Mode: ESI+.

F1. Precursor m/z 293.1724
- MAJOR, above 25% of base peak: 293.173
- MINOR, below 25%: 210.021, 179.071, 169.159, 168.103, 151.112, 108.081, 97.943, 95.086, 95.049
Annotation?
Low-mass fragments fit 169.159 C11H21O+, 151.112 C10H15O+, 108.081 C7H10N+, 95.086 C7H11+, 95.049 C6H7O+. RT = 4.2 min

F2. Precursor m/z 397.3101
- MAJOR, above 25% of base peak: 397.309 [precursor], 357.238, 145.101 [C11H13+]
- MINOR, below 25%: 213.164 [C16H21+], 173.133 [C13H17+], 159.116 [C12H15+], 119.086 [C9H11+], 109.101 [C8H13+], 97.101 [C7H13+], 95.086 [C7H11+]
Best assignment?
Ion formula C27H41O2+; adduct and structure open. Likely class: Steroids and steroid derivatives. RT = 5.8 min

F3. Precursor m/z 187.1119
- MAJOR, above 25% of base peak: 187.112 [precursor]
- MINOR, below 25%: 172.088 [C12H12O+•], 159.117 [C12H15+], 145.101 [C11H13+], 131.086 [C10H11+], 88.022, 79.021
What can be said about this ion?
Best ion formula, uncertain: C13H15O+. RT = 4.0 min

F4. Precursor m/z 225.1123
- MAJOR, above 25% of base peak: 189.091 [C12H13O2+], 156.077, 123.044 [C7H7O2+]
- MINOR, below 25%: 207.101 [C12H15O3+], 207.084, 200.949, 161.060 [C10H9O2+], 93.070 [C7H9+], 79.055
Identity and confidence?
C12H17O4+; most likely C12H16O4 as [M+H]+. No structure assigned. RT = 3.3 min.
Candidates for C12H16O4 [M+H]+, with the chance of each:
  Olivetolcarboxylic acid, CCCCCc1cc(O)cc(O)c1C(=O)O: 0.11
  none of these: 0.89

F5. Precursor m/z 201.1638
- MAJOR, above 25% of base peak: 201.164 [precursor], 159.117 [C12H15+]
- MINOR, below 25%: 158.083, 146.046, 145.102 [C11H13+], 119.957, 74.984
What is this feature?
Ion formula C15H21+; adduct and structure open. This scan alone may not settle the call. RT = 8.1 min

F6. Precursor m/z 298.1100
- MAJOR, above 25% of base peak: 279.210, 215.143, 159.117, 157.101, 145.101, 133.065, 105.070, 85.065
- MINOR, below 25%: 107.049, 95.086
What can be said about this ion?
Low-mass fragments fit 159.117 C12H15+, 157.101 C12H13+, 145.101 C11H13+, 107.049 C7H7O+, 105.070 C8H9+, 95.086 C7H11+, 85.065 C5H9O+. RT = 3.6 min

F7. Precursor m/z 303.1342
- MAJOR, above 25% of base peak: 285.184, 257.129 [C15H17N2O2+], 180.102 [C10H14NO2+], 159.117 [C12H15+]
- MINOR, below 25%: 285.125, 259.169, 229.135, 225.164, 145.101 [C11H13+], 124.076 [C7H10NO+]
Best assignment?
Best ion formula, uncertain: C16H19N2O4+. RT = 3.6 min

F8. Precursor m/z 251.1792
- MAJOR, above 25% of base peak: 251.180 [precursor]
- MINOR, below 25%: 236.156 [C18H20+•], 216.777, 212.982, 209.133 [C16H17+], 197.134, 195.118, 195.102, 186.098, 95.085 [C7H11+]
Best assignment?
Best ion formula, uncertain: C19H23+. This scan alone may not settle the call. RT = 3.6 min

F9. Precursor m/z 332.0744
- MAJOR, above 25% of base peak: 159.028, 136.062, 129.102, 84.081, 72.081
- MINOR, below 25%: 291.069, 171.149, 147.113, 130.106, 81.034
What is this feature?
Low-mass fragments fit 147.113 C6H15N2O2+, 136.062 C5H6N5+, 129.102 C6H13N2O+, 84.081 C5H10N+, 81.034 C5H5O+, 72.081 C4H10N+. RT = 0.4 min

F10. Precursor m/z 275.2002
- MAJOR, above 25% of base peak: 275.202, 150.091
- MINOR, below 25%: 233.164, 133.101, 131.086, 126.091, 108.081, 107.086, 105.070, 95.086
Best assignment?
Ion formula C18H27O2+; adduct and structure open. This scan alone may not settle the call. Some main peaks are unassigned, so the spectrum may be mixed. RT = 3.6 min

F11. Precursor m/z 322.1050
- MAJOR, above 25% of base peak: 322.104 [precursor], 259.085 [C14H13NO4+•]
- MINOR, below 25%: 277.095, 241.074 [C14H11NO3+•], 168.102 [C9H14NO2+]
Identity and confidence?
Best ion formula, uncertain: C17H17NNaO4+. RT = 3.7 min

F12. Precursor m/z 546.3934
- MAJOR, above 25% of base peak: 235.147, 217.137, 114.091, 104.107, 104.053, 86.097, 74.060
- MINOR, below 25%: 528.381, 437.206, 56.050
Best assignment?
Low-mass fragments fit 114.091 C6H12NO+, 104.107 C5H14NO+, 86.097 C5H12N+, 74.060 C3H8NO+, 56.050 C3H6N+. Formula candidates: C28H56N3O5S+ (89% of fragment height). RT = 6.9 min

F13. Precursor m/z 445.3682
- MAJOR, above 25% of base peak: 165.091 [C10H13O2+]
- MINOR, below 25%: 401.216, 205.122 [C13H17O2+], 181.039, 163.111 [C11H15O+], 150.071, 149.096 [C10H13O+], 83.086 [C6H11+], 69.070 [C5H9+]
Identity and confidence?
C29H49O3+; most likely C29H48O3 as [M+H]+. No structure assigned. Likely class: Prenol lipids. RT = 8.2 min.
Candidates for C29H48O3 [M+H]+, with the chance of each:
  Cc1c(C)c2c(c(C)c1O)CCC(C)(CCCC(C)CCCC(C)CCCC(C)C=O)O2 (in silico): 0.09
  Cc1c(C)c2c(c(C)c1O)CCC(C)(CCCC(C)CCCC(C)CCCC1(C)CO1)O2 (in silico): 0.04
  Cc1c(C)c2c(c(C)c1O)CC(=O)C(C)(CCCC(C)CCCC(C)CCCC(C)C)O2: 0.03
  none of these: 0.84

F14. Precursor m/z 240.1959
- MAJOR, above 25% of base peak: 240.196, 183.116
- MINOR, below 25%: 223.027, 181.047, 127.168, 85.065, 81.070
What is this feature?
Ion formula C14H26NO2+; adduct and structure open. This ion alone may not settle the call. RT = 2.7 min

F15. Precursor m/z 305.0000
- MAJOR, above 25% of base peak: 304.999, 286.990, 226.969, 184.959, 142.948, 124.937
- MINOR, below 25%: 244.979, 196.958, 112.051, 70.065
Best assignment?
Likely inorganic or metal-containing ion. RT = 0.3 min

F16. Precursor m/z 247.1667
- MAJOR, above 25% of base peak: 124.087 [C6H10N3+]
- MINOR, below 25%: 143.973, 140.161, 79.043
Identity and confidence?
Best ion formula, uncertain: C12H19N6+. This scan alone may not settle the call. RT = 8.8 min

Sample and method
Source: Rattus
Instrument: Q Exactive
Study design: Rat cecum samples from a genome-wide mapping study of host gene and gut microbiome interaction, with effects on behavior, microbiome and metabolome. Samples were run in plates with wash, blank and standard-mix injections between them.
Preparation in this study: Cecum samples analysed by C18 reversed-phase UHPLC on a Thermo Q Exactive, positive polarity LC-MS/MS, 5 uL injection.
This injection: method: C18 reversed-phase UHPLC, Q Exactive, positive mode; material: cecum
Title: SEED - Rat Cecum
